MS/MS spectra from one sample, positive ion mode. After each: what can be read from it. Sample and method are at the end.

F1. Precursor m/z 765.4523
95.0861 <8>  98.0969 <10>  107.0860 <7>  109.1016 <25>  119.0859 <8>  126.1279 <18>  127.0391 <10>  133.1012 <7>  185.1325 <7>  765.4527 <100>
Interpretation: By mass alone: 133.1012 C10H13+, 127.0391 C6H7O3+, 126.1279 C8H16N+, 119.0859 C9H11+, 109.1016 C8H13+, 107.0860 C8H11+, 98.0969 C6H12N+, 95.0861 C7H11+. No formula scored well. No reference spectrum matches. Energy setting: 27.5.

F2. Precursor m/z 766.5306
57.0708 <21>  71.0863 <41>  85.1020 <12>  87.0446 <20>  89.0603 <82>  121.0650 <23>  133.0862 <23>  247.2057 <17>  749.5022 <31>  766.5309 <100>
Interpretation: Tentatively CCCCCCCCCc1ccc(OCCOCCOCCOCCOCCOCCOCCOCCOCCOCCOCCOCCO)cc1 or a related isomer (C39H72O13, [M+NH4]+). Likely class: Phenol ethers. Energy setting: 27.5.
Peaks:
  57.0708 C4H9+
  71.0863 C5H11+
  85.1020 C6H13+
  87.0446 C4H7O2+
  89.0603 C4H9O2+
  121.0650 C8H9O+
  133.0862 C6H13O3+
  247.2057 C17H27O+
  766.5309 precursor
Chance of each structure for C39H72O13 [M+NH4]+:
  CCCCCCCCCc1ccc(OCCOCCOCCOCCOCCOCCOCCOCCOCCOCCOCCOCCO)cc1, p=34%
  CCCCCCC(C)(C)c1ccc(OCCOCCOCCOCCOCCOCCOCCOCCOCCOCCOCCOCCO)cc1, p=10%
  CCC(C)CCC(CC)c1ccc(OCCOCCOCCOCCOCCOCCOCCOCCOCCOCCOCCOCCO)cc1, p=6%
  CCCCC(CCCC)c1ccc(OCCOCCOCCOCCOCCOCCOCCOCCOCCOCCOCCOCCO)cc1, p=3%
  something else, p=47%

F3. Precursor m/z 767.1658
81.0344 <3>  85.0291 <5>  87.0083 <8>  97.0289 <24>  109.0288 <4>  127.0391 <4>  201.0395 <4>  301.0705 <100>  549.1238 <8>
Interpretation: Tentative composition C33H35O21+. Energy setting: 27.5.
Peaks:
  85.0291 C4H5O2+
  87.0083 C3H3O3+
  97.0289 C5H5O2+
  201.0395 C8H9O6+
  301.0705 C16H13O6+
  549.1238 C25H25O14+

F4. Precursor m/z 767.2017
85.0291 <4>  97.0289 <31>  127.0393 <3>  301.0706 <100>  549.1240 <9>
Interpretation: Ion C34H39O20+, likely [M+H]+ of C34H38O20; structure open. Energy setting: 27.5.
Peaks:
  85.0291 C4H5O2+
  97.0289 C5H5O2+
  301.0706 C16H13O6+
  549.1240 C25H25O14+

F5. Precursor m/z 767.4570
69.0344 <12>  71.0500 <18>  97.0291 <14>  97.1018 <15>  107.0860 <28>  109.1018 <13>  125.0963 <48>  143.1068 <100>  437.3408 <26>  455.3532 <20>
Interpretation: Ion C41H67O13+, likely [M+H]+ of C41H66O13; structure open. Likely class: Steroids and steroid derivatives. Energy setting: 27.5.
Peaks:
  69.0344 C4H5O+
  71.0500 C4H7O+
  97.0291 C5H5O2+
  97.1018 C7H13+
  107.0860 C8H11+
  109.1018 C8H13+
  125.0963 C8H13O+
  143.1068 C8H15O2+
  437.3408 C30H45O2+
  455.3532 C30H47O3+

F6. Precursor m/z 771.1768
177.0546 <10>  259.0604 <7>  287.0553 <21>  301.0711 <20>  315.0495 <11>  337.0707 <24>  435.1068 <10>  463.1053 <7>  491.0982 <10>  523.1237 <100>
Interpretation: Tentative composition C36H35O19+. Likely class: Flavonoids. Energy setting: 27.5.
Peaks:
  177.0546 C10H9O3+
  259.0604 C14H11O5+
  287.0553 C15H11O6+
  301.0711 C16H13O6+
  315.0495 C16H11O7+
  337.0707 C19H13O6+
  435.1068 C24H19O8+
  491.0982 C26H19O10+
  523.1237 C27H23O11+

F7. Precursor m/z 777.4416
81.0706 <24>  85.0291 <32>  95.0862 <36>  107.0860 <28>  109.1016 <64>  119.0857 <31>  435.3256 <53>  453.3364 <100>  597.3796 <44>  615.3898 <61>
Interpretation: Tentative composition C42H65O13+. Energy setting: 27.5.
Peaks:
  81.0706 C6H9+
  85.0291 C4H5O2+
  95.0862 C7H11+
  107.0860 C8H11+
  109.1016 C8H13+
  119.0857 C9H11+
  435.3256 C30H43O2+
  453.3364 C30H45O3+
  597.3796 C36H53O7+ loss of C6H12O6
  615.3898 C36H55O8+ loss of C6H10O5

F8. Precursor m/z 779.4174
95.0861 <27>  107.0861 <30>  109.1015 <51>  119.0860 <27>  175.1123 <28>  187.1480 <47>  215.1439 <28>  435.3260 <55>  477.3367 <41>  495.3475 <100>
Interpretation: By mass alone: 119.0860 C9H11+, 109.1015 C8H13+, 107.0861 C8H11+, 95.0861 C7H11+. No formula scored well. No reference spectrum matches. Energy setting: 27.5.

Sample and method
Study organism: Astragalus membranaceus
Mass spectrometer: Q Exactive
Data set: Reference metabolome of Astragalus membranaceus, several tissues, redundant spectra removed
